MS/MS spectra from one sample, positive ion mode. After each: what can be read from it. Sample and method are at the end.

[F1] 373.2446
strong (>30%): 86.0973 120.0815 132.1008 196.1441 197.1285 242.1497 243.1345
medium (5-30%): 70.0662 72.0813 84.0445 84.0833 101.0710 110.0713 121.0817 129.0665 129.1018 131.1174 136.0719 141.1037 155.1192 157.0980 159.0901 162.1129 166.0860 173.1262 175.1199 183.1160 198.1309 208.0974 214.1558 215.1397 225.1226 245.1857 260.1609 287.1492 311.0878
Tentatively Gln-Leu-Ile, CCC(C)C(NC(=O)C(CC(C)C)NC(=O)C(N)CCC(N)=O)C(=O)O or a related isomer (C17H32N4O5, [M+H]+). RT = 183 s.
Fragment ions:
260.1609 = C11H22N3O4+
245.1857 = C12H25N2O3+
243.1345 = C11H19N2O4+
242.1497 = C11H20N3O3+
225.1226 = C11H17N2O3+
197.1285 = C10H17N2O2+
196.1441 = C10H18N3O+
183.1160 = C14H15+
166.0860 = C9H12NO2+
162.1129 = C7H16NO3+
136.0719 = C3H10N3O3+
132.1008 = C6H14NO2+
131.1174 = C6H15N2O+
129.1018 = C6H13N2O+
129.0665 = C5H9N2O2+
120.0815 = C8H10N+
110.0713 = C5H8N3+
101.0710 = C4H9N2O+
86.0973 = C5H12N+
84.0445 = C4H6NO+
72.0813 = C4H10N+

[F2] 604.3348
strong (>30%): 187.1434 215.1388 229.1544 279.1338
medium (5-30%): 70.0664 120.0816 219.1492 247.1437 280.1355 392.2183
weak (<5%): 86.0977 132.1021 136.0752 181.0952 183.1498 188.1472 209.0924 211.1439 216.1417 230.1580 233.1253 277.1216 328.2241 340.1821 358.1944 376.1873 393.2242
Tentative composition C30H46N5O8+. RT = 217 s.
Fragment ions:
392.2183 = C20H30N3O5+
279.1338 = C14H19N2O4+
247.1437 = C14H19N2O2+
229.1544 = C11H21N2O3+
219.1492 = C13H19N2O+
215.1388 = C10H19N2O3+
209.0924 = C10H13N2O3+
187.1434 = C9H19N2O2+
120.0816 = C8H10N+

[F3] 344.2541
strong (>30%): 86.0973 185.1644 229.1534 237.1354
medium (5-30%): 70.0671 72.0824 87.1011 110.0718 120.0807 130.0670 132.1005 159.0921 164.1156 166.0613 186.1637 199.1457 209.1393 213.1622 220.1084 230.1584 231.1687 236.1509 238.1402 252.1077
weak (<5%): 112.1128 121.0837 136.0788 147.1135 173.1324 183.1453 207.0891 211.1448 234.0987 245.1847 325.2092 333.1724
Tentative composition C17H34N3O4+. RT = 194 s.
Fragment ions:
229.1534 = C11H21N2O3+
185.1644 = C10H21N2O+
173.1324 = C13H17+
166.0613 = C7H8N3O2+
159.0921 = C10H11N2+
147.1135 = C6H15N2O2+
120.0807 = C8H10N+
112.1128 = C7H14N+
110.0718 = C5H8N3+
86.0973 = C5H12N+

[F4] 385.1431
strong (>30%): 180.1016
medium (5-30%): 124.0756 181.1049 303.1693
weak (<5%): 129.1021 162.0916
By mass alone: 124.0756 C7H10NO+. Candidate ion formulas, none certain: C17H25N2O6S+ 0.30. RT = 209 s

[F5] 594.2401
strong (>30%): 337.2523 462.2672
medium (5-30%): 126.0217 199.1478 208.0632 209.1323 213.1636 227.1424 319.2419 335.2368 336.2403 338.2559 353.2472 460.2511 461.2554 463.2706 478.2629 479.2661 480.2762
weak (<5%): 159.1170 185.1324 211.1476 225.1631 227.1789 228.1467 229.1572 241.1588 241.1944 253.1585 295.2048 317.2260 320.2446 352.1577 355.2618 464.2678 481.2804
Tentative composition C26H44NO10S2+. RT = 225 s.
Structure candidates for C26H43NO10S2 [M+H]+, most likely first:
CC(CCC(=O)NCCS(=O)(=O)O)C1CCC2C3C(O)C=C4CC(OS(=O)(=O)O)CCC4(C)C3CC(O)C12C 30%
other 70%
Fragment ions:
462.2672 = C22H40NO9+
353.2472 = C24H33O2+
352.1577 = C18H26NO4S+
337.2523 = C24H33O+
335.2368 = C24H31O+
319.2419 = C24H31+
227.1789 = C17H23+
227.1424 = C16H19O+
213.1636 = C16H21+
209.1323 = C16H17+
208.0632 = C7H14NO4S+
199.1478 = C15H19+
126.0217 = C2H8NO3S+

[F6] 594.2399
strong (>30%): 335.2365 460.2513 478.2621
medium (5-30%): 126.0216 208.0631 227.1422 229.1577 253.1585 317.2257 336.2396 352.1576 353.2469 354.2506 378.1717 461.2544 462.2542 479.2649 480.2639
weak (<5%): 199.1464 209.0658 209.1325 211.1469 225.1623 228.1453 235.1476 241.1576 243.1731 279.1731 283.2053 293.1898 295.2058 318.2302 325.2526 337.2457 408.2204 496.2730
C26H44NO10S2+; most likely C26H43NO10S2 as [M+H]+. No structure assigned. Class: Steroids and steroid derivatives. RT = 223 s.
Structure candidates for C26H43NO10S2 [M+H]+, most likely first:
CC(CCC(=O)NCCS(=O)(=O)O)C1CCC2C3C(=O)CC4CC(OS(=O)(=O)O)CCC4(C)C3CC(O)C12C (in silico) 4%
CC(CCC(=O)NCCS(=O)(=O)O)C1CCC2C3C(OS(=O)(=O)O)CC4CC(=O)CCC4(C)C3CC(O)C12C (in silico) 3%
CC(CCC(=O)NCCS(=O)(=O)O)C1CCC2C3C(O)CC4CC(=O)CCC4(C)C3CC(OS(=O)(=O)O)C12C (in silico) 3%
other 90%
Fragment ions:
496.2730 = C26H42NO6S+
478.2621 = C22H40NO10+
460.2513 = C22H38NO9+
378.1717 = C20H28NO4S+
353.2469 = C24H33O2+
352.1576 = C18H26NO4S+
335.2365 = C24H31O+
317.2257 = C24H29+
253.1585 = C18H21O+
235.1476 = C18H19+
229.1577 = C16H21O+
227.1422 = C16H19O+
209.1325 = C16H17+
208.0631 = C7H14NO4S+
126.0216 = C2H8NO3S+

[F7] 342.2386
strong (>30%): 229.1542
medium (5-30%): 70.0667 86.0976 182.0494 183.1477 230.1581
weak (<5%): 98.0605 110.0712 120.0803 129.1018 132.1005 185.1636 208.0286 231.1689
C17H32N3O4+; most likely C17H31N3O4 as [M+H]+. No structure assigned. A better scan would help confirm this. RT = 192 s.
Structure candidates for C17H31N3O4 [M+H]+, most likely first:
diprotin A, CCC(C)C(N)C(=O)N1CCCC1C(=O)NC(C(=O)O)C(C)CC 18%
Leu-Pro-Ile, CCC(C)C(NC(=O)C1CCCN1C(=O)C(N)CC(C)C)C(=O)O 6%
Ile-Pro-Leu, CCC(C)C(N)C(=O)N1CCCC1C(=O)NC(CC(C)C)C(=O)O 5%
Leu-Pro-Leu, CC(C)CC(N)C(=O)N1CCCC1C(=O)NC(CC(C)C)C(=O)O 3%
other 68%
Fragment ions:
229.1542 = C11H21N2O3+
120.0803 = C8H10N+

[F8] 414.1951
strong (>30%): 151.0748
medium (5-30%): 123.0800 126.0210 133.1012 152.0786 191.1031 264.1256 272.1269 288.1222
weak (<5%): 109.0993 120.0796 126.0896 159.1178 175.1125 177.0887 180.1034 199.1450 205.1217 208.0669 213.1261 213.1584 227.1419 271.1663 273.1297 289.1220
C20H32NO6S+; most likely C20H31NO6S as [M+H]+. No structure assigned. A better scan would help confirm this. RT = 255 s.
Structure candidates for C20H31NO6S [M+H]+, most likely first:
Cc1c(O)cc2c(c1C)OC(C)(CCCC(C)C(=O)NCCS(=O)(=O)O)CC2 (in silico) 13%
other 87%
Fragment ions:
264.1256 = C11H22NO4S+
151.0748 = C9H11O2+
133.1012 = C10H13+
126.0210 = C2H8NO3S+
123.0800 = C8H11O+

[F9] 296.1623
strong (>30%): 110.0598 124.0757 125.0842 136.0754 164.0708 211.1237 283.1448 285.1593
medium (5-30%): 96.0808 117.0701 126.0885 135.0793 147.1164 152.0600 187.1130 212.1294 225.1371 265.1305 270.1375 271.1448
By mass alone: 147.1164 C11H15+, 136.0754 C8H10NO+, 124.0757 C7H10NO+, 117.0701 C9H9+, 110.0598 C6H8NO+, 96.0808 C6H10N+. RT = 249 s

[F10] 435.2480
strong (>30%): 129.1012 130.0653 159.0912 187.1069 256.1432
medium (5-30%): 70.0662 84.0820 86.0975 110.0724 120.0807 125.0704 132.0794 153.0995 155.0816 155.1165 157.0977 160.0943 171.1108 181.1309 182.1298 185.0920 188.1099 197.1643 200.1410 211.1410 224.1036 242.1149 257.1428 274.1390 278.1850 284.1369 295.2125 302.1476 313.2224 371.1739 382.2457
By mass alone: 159.0912 C10H11N2+, 155.0816 C7H11N2O2+, 130.0653 C9H8N+, 120.0807 C8H10N+. RT = 205 s

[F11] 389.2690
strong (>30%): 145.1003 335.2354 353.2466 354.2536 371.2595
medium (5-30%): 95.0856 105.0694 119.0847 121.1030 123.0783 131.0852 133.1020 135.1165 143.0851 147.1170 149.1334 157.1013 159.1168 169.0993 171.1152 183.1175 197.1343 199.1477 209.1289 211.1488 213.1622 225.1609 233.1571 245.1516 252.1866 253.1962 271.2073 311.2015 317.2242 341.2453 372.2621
Likely CC(CCC(=O)O)C1CCC2C3C(O)C(O)C4CC(O)CCC4(C)C3CC(O)C12C or a close isomer (C24H40O6, [M+H-2H2O]+). Class: Steroids and steroid derivatives. RT = 253 s.
Structure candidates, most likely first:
3beta,7alpha,12alpha-Trihydroxychol-5-en-24-oic Acid, CC(CCC(=O)O)C1CCC2C3C(O)C=C4CC(O)CCC4(C)C3CC(O)C12C as [M+H-H2O]+ 11%
CC(CCC(=O)O)C1CCC2C3C(O)C(O)C4CC(O)CCC4(C)C3CC(O)C12C as [M+H-2H2O]+ 5%
CC(CCC(=O)O)C1CCC2C3C(=O)C(O)C4CC(O)CCC4(C)C3CCC12C as [M+H-H2O]+ 4%
other 80%
Fragment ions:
354.2536 = C24H34O2+•
353.2466 = C24H33O2+
335.2354 = C24H31O+
311.2015 = C21H27O2+
252.1866 = C19H24+•
211.1488 = C16H19+
199.1477 = C15H19+
183.1175 = C14H15+
159.1168 = C12H15+
157.1013 = C12H13+
147.1170 = C11H15+
145.1003 = C11H13+
143.0851 = C11H11+
135.1165 = C10H15+
133.1020 = C10H13+
131.0852 = C10H11+
119.0847 = C9H11+
105.0694 = C8H9+
95.0856 = C7H11+

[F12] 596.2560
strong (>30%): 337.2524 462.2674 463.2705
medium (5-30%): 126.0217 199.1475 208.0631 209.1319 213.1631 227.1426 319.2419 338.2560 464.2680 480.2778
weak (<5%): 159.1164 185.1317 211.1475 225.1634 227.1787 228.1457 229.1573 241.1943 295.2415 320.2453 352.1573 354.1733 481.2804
Tentatively 3-Sulfocholyltaurine, CC(CCC(=O)NCCS(=O)(=O)O)C1CCC2C3C(O)CC4CC(OS(=O)(=O)O)CCC4(C)C3CC(O)C12C or a related isomer (C26H45NO10S2, [M+H]+). RT = 226 s.
Structure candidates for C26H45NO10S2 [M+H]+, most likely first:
3-Sulfocholyltaurine, CC(CCC(=O)NCCS(=O)(=O)O)C1CCC2C3C(O)CC4CC(OS(=O)(=O)O)CCC4(C)C3CC(O)C12C 40%
CC(CCC(=O)NCCS(=O)(=O)O)C1CCC2C3C(OS(=O)(=O)O)CC4CC(O)CCC4(C)C3CC(O)C12C 13%
CC(CCC(=O)NCCS(=O)(=O)O)C1CCC2C3C(OS(=O)(=O)O)C(O)C4CC(O)CCC4(C)C3CCC12C 6%
other 41%
Fragment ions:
480.2778 = C22H42NO10+
464.2680 = C22H42NO7S+
462.2674 = C22H40NO9+
337.2524 = C24H33O+
319.2419 = C24H31+
227.1787 = C17H23+
227.1426 = C16H19O+
213.1631 = C16H21+
209.1319 = C16H17+
208.0631 = C7H14NO4S+
199.1475 = C15H19+
126.0217 = C2H8NO3S+

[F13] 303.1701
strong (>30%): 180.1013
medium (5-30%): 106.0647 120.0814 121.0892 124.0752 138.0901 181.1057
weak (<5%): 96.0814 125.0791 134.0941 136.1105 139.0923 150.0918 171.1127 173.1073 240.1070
Tentative composition C17H23N2O3+. RT = 209 s.
Fragment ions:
180.1013 = C10H14NO2+
173.1073 = C11H13N2+
138.0901 = C8H12NO+
124.0752 = C7H10NO+
121.0892 = C8H11N+•
120.0814 = C8H10N+
106.0647 = C7H8N+

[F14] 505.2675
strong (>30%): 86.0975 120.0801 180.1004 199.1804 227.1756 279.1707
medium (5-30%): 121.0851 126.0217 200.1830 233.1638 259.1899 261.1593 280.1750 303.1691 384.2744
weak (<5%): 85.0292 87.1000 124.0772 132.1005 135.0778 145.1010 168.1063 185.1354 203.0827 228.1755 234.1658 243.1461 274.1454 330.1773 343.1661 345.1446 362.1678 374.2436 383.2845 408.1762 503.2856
C30H37N2O5+; most likely C30H36N2O5 as [M+H]+. No structure assigned. A better scan would help confirm this. RT = 247 s.
Fragment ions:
303.1691 = C17H23N2O3+
279.1707 = C15H23N2O3+
261.1593 = C15H21N2O2+
259.1899 = C14H27O4+
233.1638 = C14H21N2O+
227.1756 = C12H23N2O2+
199.1804 = C11H23N2O+
120.0801 = C8H10N+
85.0292 = C4H5O2+

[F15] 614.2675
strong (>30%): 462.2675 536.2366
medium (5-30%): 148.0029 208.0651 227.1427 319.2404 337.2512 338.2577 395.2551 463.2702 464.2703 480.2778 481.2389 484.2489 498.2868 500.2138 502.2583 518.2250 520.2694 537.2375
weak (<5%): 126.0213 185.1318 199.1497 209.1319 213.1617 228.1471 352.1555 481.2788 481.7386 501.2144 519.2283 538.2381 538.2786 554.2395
Tentative composition C26H48NO11S2+. This ion alone may not settle the call. RT = 229 s.
Fragment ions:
520.2694 = C25H44O9S+•
518.2250 = C24H40NO7S2+
502.2583 = C25H42O8S+•
484.2489 = C25H40O7S+•
480.2778 = C22H42NO10+
462.2675 = C22H40NO9+
337.2512 = C24H33O+
319.2404 = C24H31+
227.1427 = C16H19O+
126.0213 = C2H8NO3S+

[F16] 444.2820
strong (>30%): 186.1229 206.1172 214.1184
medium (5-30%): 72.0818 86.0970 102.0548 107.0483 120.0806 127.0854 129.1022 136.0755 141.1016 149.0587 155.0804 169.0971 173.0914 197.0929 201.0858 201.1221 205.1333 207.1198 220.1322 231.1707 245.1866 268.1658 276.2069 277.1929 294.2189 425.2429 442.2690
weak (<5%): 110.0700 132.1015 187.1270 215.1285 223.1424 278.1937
C20H38N5O6+; most likely C20H37N5O6 as [M+H]+. No structure assigned. A better scan would help confirm this. RT = 185 s.
Fragment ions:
276.2069 = C16H26N3O+
268.1658 = C13H22N3O3+
245.1866 = C12H25N2O3+
231.1707 = C11H23N2O3+
220.1322 = C13H18NO2+
215.1285 = C12H15N4+
214.1184 = C9H16N3O3+
206.1172 = C12H16NO2+
205.1333 = C12H17N2O+
201.0858 = C8H13N2O4+
186.1229 = C8H16N3O2+
173.0914 = C7H13N2O3+
169.0971 = C8H13N2O2+
155.0804 = C7H11N2O2+
149.0587 = C9H9O2+
141.1016 = C7H13N2O+
136.0755 = C8H10NO+
132.1015 = C6H14NO2+
129.1022 = C6H13N2O+
120.0806 = C8H10N+
107.0483 = C7H7O+
102.0548 = C4H8NO2+
86.0970 = C5H12N+

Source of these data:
Organism or sample type: Mus musculus
Instrument: impact
Run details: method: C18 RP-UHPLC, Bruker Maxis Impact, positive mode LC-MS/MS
